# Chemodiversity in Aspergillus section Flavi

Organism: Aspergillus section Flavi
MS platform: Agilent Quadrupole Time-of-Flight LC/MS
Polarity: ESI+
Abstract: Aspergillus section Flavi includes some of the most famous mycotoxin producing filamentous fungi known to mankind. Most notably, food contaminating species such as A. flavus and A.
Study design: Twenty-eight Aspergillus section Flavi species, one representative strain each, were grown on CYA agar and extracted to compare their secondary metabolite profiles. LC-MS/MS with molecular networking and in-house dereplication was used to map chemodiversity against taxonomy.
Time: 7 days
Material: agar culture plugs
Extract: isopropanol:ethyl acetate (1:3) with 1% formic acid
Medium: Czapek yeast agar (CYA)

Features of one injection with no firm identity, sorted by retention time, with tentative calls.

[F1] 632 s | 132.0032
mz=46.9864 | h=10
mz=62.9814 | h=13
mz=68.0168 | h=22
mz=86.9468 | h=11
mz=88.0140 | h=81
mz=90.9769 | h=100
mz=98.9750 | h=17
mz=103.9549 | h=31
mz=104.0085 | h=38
Reads as inorganic or metal-containing ion. This scan alone may not settle the call.

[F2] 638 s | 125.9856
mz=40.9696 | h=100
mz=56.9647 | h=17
Reads as inorganic or metal-containing ion. This scan alone may not settle the call.

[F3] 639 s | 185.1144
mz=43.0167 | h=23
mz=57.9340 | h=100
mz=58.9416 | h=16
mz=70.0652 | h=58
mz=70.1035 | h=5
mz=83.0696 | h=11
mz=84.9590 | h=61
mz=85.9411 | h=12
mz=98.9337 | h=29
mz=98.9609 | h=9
Reads as inorganic or metal-containing ion. This scan alone may not settle the call.

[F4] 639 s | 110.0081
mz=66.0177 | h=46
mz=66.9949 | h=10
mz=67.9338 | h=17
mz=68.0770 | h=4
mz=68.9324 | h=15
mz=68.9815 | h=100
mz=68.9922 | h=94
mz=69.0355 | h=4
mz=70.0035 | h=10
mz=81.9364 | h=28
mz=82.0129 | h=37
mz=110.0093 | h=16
Tentative composition CH4NO5+. Some main peaks are unassigned, so the spectrum may be mixed.

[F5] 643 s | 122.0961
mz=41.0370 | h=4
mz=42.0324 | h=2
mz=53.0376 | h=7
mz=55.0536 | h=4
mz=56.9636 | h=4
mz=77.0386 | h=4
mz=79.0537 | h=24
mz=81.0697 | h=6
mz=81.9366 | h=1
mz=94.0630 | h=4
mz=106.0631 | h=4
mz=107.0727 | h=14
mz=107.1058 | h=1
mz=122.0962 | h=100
Ion C8H12N+, likely [M+H]+ of C8H11N; structure open. This scan alone may not settle the call.
Fragment ions: 122.0962: C8H12N+ (precursor); 107.0727: C7H9N+•; 81.0697: C6H9+ loss of C2H3N; 79.0537: C6H7+ loss of C2H5N; 77.0386: C6H5+ loss of C2H7N; 55.0536: C4H7+ loss of C4H5N; 53.0376: C4H5+ loss of C4H7N
Possible structures for C8H11N [M+H]+ (probability): 2,4,6-Trimethylpyridine, Cc1cc(C)nc(C)c1 (0.26); 2,3,6-trimethylpyridine, Cc1ccc(C)c(C)n1 (0.06); 2,3,5-Trimethylpyridine, Cc1cnc(C)c(C)c1 (0.04); not listed (0.64)

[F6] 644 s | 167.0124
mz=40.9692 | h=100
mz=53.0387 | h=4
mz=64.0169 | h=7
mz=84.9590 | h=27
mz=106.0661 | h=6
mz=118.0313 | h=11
Reads as inorganic or metal-containing ion.

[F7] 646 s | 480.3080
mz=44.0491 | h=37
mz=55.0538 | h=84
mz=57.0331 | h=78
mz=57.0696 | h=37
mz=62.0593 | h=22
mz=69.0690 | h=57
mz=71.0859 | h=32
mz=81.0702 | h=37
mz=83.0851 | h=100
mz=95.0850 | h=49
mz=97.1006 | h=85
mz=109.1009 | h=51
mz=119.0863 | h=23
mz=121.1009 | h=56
Probably LPE 18:1, C23H46NO7P, as [M+H]+.
Fragment ions: 121.1009: C9H13+; 119.0863: C9H11+; 109.1009: C8H13+; 97.1006: C7H13+; 95.0850: C7H11+; 83.0851: C6H11+; 81.0702: C6H9+; 71.0859: C5H11+; 69.0690: C5H9+; 62.0593: C2H8NO+; 57.0696: C4H9+; 57.0331: C3H5O+; 55.0538: C4H7+; 44.0491: C2H6N+

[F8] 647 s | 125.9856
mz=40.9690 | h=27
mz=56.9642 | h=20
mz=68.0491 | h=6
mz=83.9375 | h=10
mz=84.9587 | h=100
Reads as inorganic or metal-containing ion.

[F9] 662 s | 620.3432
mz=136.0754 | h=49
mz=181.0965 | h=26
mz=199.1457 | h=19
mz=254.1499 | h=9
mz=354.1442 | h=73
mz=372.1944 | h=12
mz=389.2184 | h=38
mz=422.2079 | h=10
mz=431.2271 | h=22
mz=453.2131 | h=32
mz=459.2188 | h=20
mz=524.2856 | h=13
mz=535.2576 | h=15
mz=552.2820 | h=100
Tentative composition C34H46N5O6+. This scan alone may not settle the call.
Fragment ions: 552.2820: C29H38N5O6+ loss of C5H8; 524.2856: C28H38N5O5+ loss of C6H8O; 459.2188: C32H29NO2+•; 453.2131: C24H29N4O5+; 431.2271: C22H31N4O5+; 422.2079: C24H28N3O4+; 389.2184: C20H29N4O4+; 372.1944: C25H26NO2+; 354.1442: C19H20N3O4+; 254.1499: C12H20N3O3+; 181.0965: C9H13N2O2+; 136.0754: C8H10NO+

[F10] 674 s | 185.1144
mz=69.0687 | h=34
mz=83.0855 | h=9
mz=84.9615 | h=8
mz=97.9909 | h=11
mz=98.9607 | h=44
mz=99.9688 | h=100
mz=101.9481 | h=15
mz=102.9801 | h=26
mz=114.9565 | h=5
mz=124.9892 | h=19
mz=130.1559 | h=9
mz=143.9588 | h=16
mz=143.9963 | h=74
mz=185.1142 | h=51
Reads as inorganic or metal-containing ion.

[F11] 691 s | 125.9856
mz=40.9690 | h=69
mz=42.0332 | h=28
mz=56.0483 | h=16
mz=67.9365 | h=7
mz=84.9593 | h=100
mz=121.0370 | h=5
Reads as inorganic or metal-containing ion.

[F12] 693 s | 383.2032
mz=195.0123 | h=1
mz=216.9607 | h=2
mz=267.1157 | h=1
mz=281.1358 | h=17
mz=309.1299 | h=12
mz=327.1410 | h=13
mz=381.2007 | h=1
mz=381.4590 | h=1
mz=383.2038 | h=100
Tentatively Tributyl citrate, CCCCOC(=O)CC(O)(CC(=O)OCCCC)C(=O)OCCCC (C18H32O7, [M+Na]+). Likely class: Carboxylic acids and derivatives.
Fragment ions: 327.1410: C14H24NaO7+ loss of C4H8; 309.1299: C14H22NaO6+ loss of C4H10O; 281.1358: C13H22NaO5+
Possible structures for C18H32O7 [M+Na]+ (probability): Tributyl citrate, CCCCOC(=O)CC(O)(CC(=O)OCCCC)C(=O)OCCCC (0.64); not listed (0.36)

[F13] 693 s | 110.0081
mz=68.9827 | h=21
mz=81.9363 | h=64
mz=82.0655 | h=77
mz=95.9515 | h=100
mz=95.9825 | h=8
Reads as inorganic or metal-containing ion.

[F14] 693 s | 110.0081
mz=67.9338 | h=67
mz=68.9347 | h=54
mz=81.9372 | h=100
Reads as inorganic or metal-containing ion. This scan alone may not settle the call.

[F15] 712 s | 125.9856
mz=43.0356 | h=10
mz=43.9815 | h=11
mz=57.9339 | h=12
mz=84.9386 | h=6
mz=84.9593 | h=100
Reads as inorganic or metal-containing ion.

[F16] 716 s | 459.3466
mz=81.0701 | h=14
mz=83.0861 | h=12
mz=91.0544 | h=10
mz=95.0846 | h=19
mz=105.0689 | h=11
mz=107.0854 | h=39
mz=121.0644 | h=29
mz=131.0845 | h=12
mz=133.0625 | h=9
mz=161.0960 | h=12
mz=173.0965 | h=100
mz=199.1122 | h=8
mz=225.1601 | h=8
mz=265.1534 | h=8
Ion C29H47O4+, likely [M+H]+ of C29H46O4; structure open.
Fragment ions: 199.1122: C14H15O+; 173.0965: C12H13O+; 161.0960: C11H13O+; 131.0845: C10H11+; 121.0644: C8H9O+; 107.0854: C8H11+; 105.0689: C8H9+; 95.0846: C7H11+; 91.0544: C7H7+; 83.0861: C6H11+; 81.0701: C6H9+

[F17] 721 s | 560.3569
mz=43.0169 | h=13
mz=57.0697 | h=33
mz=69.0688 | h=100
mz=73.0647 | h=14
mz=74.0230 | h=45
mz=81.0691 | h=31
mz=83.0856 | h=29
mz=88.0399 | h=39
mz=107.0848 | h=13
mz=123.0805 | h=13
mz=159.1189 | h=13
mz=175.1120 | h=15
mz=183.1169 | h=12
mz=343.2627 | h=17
Tentative composition C32H50NO7+. This scan alone may not settle the call.
Fragment ions: 343.2627: C23H35O2+; 183.1169: C14H15+; 175.1120: C12H15O+; 123.0805: C8H11O+; 107.0848: C8H11+; 88.0399: C3H6NO2+; 83.0856: C6H11+; 81.0691: C6H9+; 74.0230: C2H4NO2+; 73.0647: C4H9O+; 69.0688: C5H9+; 57.0697: C4H9+; 43.0169: C2H3O+

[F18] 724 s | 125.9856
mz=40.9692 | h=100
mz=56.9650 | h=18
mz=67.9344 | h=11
Reads as inorganic or metal-containing ion.

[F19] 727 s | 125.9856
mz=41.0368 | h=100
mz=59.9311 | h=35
Reads as inorganic or metal-containing ion. This scan alone may not settle the call.

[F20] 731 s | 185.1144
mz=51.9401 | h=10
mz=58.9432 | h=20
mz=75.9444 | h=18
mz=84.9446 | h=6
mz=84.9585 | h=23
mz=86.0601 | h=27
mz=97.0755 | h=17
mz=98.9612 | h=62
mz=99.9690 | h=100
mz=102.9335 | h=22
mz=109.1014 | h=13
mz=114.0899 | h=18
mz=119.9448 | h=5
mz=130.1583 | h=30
Reads as inorganic or metal-containing ion. This scan alone may not settle the call.

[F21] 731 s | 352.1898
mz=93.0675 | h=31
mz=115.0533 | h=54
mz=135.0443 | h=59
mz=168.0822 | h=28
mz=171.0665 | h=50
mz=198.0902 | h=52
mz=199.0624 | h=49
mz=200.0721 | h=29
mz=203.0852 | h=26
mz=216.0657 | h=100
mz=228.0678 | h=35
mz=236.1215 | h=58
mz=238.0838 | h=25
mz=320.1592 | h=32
Tentative composition C22H26NO3+.

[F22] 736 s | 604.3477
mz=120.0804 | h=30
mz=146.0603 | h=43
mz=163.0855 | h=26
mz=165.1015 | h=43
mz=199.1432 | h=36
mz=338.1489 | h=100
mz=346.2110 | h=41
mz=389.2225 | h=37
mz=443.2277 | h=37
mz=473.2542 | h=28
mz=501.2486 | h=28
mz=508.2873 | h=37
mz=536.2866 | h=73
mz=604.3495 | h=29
Tentative composition C34H46N5O5+. Likely class: Carboxylic acids and derivatives.
Fragment ions: 604.3495: C34H46N5O5+ (precursor); 536.2866: C29H38N5O5+ loss of C5H8; 501.2486: C29H33N4O4+; 473.2542: C28H33N4O3+; 443.2277: C23H31N4O5+; 389.2225: C25H29N2O2+; 346.2110: C19H28N3O3+; 338.1489: C19H20N3O3+; 199.1432: C10H19N2O2+; 165.1015: C9H13N2O+; 163.0855: C9H11N2O+; 146.0603: C9H8NO+; 120.0804: C8H10N+
Possible structures for C34H45N5O5 [M+H]+ (probability): Nidulanin A, C=CC(C)(C)Nc1ccccc1C(=O)CC1NC(=O)C(C(C)C)NC(=O)C(C(C)C)NC(=O)C(Cc2ccccc2)NC1=O (0.15); not listed (0.85)

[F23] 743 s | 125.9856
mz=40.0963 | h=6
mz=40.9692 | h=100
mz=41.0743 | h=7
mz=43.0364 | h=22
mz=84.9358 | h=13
Reads as inorganic or metal-containing ion. This scan alone may not settle the call.

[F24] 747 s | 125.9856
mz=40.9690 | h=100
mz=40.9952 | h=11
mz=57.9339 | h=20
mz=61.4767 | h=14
Reads as inorganic or metal-containing ion. This scan alone may not settle the call.

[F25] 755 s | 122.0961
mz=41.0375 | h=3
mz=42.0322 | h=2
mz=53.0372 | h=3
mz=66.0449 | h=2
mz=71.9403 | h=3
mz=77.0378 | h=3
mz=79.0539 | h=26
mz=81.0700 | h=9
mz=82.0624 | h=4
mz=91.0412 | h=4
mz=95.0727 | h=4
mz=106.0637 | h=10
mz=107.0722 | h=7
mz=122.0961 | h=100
The ion is C8H12N+. Likely class: Pyridines and derivatives. This scan alone may not settle the call.
Fragment ions: 122.0961: C8H12N+ (precursor); 107.0722: C7H9N+•; 81.0700: C6H9+ loss of C2H3N; 79.0539: C6H7+ loss of C2H5N; 77.0378: C6H5+ loss of C2H7N

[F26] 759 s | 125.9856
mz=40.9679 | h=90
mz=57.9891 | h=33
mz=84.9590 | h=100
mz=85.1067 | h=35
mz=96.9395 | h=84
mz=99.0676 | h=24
Reads as inorganic or metal-containing ion.

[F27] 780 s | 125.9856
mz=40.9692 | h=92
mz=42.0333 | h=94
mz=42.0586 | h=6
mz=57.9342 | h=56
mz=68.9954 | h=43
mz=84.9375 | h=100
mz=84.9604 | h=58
Reads as inorganic or metal-containing ion.

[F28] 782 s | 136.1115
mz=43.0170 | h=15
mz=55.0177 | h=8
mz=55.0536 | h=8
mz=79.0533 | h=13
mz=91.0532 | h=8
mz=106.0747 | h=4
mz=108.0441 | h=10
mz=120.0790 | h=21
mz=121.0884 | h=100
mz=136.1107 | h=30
The ion is C9H14N+. This scan alone may not settle the call.
Fragment ions: 136.1107: C9H14N+ (precursor); 121.0884: C8H11N+•; 91.0532: C7H7+ loss of C2H7N; 79.0533: C6H7+ loss of C3H7N; 55.0536: C4H7+ loss of C5H7N

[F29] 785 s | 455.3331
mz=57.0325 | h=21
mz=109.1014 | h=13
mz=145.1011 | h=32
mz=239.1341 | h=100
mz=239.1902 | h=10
Small ions: 145.1011 C11H13+, 109.1014 C8H13+, 57.0325 C3H5O+. No formula scored well. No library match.
